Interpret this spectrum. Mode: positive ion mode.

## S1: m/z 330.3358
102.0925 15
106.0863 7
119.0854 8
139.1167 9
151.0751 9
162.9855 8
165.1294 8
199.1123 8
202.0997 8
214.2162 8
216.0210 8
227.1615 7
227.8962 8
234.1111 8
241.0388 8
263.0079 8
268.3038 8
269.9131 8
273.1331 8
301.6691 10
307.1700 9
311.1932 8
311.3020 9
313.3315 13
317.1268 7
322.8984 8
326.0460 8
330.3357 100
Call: Tentative composition C20H44NO2+. This scan alone may not settle the call. Retention time: 391 s.

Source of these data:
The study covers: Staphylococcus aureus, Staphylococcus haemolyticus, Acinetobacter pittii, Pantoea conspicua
Acquired on: maXis
Preparation in this study: 50% MeOH extraction of bacterial isolates; C18 reversed-phase UHPLC, Bruker maXis Impact QTOF, positive mode LC-MS/MS, 5 uL injection.
Study design: Bacterial isolates from the International Space Station were extracted with 50% methanol and profiled by C18 LC-MS/MS in positive mode. The study pairs metabolomic data with metagenomes of each isolate. Runs include isolate samples, solvent and resuspension buffer blanks.
Extract: 50% methanol
Material: bacterial isolate extract
Method: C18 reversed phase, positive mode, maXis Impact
Study: Metabolome vs Metagenome Project
